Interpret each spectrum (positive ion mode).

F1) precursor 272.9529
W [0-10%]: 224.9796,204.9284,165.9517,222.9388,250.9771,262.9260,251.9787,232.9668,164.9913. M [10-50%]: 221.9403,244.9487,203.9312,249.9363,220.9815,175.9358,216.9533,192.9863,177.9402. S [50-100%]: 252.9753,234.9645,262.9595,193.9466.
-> Likely inorganic or metal-containing ion. (p = 0.80). RT = 83 s

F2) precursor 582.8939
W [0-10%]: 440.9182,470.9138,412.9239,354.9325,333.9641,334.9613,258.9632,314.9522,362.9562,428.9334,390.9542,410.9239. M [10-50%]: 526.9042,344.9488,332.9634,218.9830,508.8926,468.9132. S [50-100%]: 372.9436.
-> Likely inorganic or metal-containing ion. (p = 0.80). RT = 83 s

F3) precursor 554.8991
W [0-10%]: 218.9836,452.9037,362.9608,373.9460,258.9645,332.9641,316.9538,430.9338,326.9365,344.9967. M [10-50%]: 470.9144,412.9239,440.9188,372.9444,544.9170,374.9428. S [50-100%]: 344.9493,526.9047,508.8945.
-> Likely inorganic or metal-containing ion. (p = 0.80). RT = 83 s

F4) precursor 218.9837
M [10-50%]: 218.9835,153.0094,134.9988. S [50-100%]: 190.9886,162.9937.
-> Reads as calcium adduct ion (CaC8H5NO4+). (p = 0.87). RT = 84 s

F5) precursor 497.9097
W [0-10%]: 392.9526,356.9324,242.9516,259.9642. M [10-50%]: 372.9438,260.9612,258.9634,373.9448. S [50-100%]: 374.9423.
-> Likely inorganic or metal-containing ion. (p = 0.80). RT = 84 s

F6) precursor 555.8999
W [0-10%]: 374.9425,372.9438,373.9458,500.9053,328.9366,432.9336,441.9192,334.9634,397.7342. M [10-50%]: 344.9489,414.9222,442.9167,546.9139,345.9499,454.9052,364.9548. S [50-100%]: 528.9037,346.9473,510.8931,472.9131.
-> Likely inorganic or metal-containing ion. (p = 0.80). RT = 84 s

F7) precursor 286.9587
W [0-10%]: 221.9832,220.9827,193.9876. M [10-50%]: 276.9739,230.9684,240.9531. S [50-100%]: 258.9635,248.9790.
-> Likely inorganic or metal-containing ion. (p = 0.80). RT = 85 s

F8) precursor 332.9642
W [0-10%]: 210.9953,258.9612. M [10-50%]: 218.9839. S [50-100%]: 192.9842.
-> Likely inorganic or metal-containing ion. A better scan would help confirm this. (p = 0.78). RT = 85 s

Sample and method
Sample origin: Sorghum bicolor
Mass spectrometer: Orbitrap Fusion
Material: root
Strain: accession PI56
Method: HSS T3 reversed-phase LC, positive ESI, Orbitrap Fusion
Data set: Sorghum Root Metabolomics
Accession: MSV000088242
